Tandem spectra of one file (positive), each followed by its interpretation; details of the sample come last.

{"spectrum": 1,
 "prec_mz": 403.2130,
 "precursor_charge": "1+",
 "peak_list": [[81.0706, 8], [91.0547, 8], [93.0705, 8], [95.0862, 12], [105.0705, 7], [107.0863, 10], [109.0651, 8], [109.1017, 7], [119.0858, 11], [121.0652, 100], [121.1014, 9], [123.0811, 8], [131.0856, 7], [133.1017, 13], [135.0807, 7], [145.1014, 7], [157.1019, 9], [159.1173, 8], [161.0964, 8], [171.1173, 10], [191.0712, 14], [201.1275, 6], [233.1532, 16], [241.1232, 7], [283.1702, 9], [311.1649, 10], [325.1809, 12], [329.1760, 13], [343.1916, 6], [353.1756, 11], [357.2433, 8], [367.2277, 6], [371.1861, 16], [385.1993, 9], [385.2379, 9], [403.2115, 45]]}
Composition C23H31O6+; not identified further. A better scan would help confirm this. RT = 314 s.
Peaks:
- 403.2115 C23H31O6+ precursor
- 371.1861 C22H27O5+
- 353.1756 C22H25O4+
- 343.1916 C21H27O4+
- 329.1760 C20H25O4+
- 325.1809 C21H25O3+
- 311.1649 C20H23O3+
- 283.1702 C19H23O2+
- 241.1232 C16H17O2+
- 233.1532 C15H21O2+
- 201.1275 C14H17O+
- 191.0712 C11H11O3+
- 171.1173 C13H15+
- 161.0964 C11H13O+
- 159.1173 C12H15+
- 157.1019 C12H13+
- 145.1014 C11H13+
- 135.0807 C9H11O+
- 133.1017 C10H13+
- 131.0856 C10H11+
- 123.0811 C8H11O+
- 121.1014 C9H13+
- 121.0652 C8H9O+
- 119.0858 C9H11+
- 109.1017 C8H13+
- 109.0651 C7H9O+
- 107.0863 C8H11+
- 105.0705 C8H9+
- 95.0862 C7H11+
- 93.0705 C7H9+
- 91.0547 C7H7+
- 81.0706 C6H9+

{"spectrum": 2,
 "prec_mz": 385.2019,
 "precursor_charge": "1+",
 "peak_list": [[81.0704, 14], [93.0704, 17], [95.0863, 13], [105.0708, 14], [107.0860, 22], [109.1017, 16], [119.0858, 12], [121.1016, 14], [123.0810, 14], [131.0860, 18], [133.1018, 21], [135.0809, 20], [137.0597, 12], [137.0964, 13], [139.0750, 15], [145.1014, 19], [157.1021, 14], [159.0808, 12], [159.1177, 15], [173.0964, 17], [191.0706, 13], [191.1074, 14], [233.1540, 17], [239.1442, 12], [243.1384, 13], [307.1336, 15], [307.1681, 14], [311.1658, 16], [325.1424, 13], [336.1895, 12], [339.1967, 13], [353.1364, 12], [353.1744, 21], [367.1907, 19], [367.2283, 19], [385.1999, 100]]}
Composition C23H29O5+; not identified further. A better scan would help confirm this. RT = 315 s.
Peaks:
- 385.1999 C23H29O5+ precursor
- 367.1907 C23H27O4+
- 353.1744 C22H25O4+
- 339.1967 C22H27O3+
- 311.1658 C20H23O3+
- 307.1336 C20H19O3+
- 243.1384 C16H19O2+
- 239.1442 C17H19O+
- 233.1540 C15H21O2+
- 191.1074 C12H15O2+
- 191.0706 C11H11O3+
- 173.0964 C12H13O+
- 159.1177 C12H15+
- 159.0808 C11H11O+
- 157.1021 C12H13+
- 145.1014 C11H13+
- 139.0750 C8H11O2+
- 137.0964 C9H13O+
- 137.0597 C8H9O2+
- 135.0809 C9H11O+
- 133.1018 C10H13+
- 131.0860 C10H11+
- 123.0810 C8H11O+
- 121.1016 C9H13+
- 119.0858 C9H11+
- 109.1017 C8H13+
- 107.0860 C8H11+
- 105.0708 C8H9+
- 95.0863 C7H11+
- 93.0704 C7H9+
- 81.0704 C6H9+

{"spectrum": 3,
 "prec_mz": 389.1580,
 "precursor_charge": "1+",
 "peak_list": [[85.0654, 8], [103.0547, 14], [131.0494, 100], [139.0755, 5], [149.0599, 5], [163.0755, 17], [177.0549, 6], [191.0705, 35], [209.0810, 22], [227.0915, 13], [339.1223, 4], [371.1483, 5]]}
Formula candidates: C21H25O7+ (95% of fragment height); C19H26NaO7+ (97% of fragment height). Assuming C21H25O7+: fragments: 371.1483 C21H23O6+, 339.1223 C20H19O5+, 227.0915 C11H15O5+, 209.0810 C11H13O4+, 191.0705 C11H11O3+, 177.0549 C10H9O3+, 163.0755 C10H11O2+, 149.0599 C9H9O2+, 139.0755 C8H11O2+, 131.0494 C9H7O+, 103.0547 C8H7+, 85.0654 C5H9O+. RT = 324 s

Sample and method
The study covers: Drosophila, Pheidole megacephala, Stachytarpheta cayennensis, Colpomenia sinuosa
Acquired on: Q Exactive
Preparation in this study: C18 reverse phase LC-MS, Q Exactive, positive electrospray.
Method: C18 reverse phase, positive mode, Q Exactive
Material: seawater dissolved organic matter
Latitude and longitude as deposited: 21.62 N, 158.01 W
Extract: methanol (100%)
Data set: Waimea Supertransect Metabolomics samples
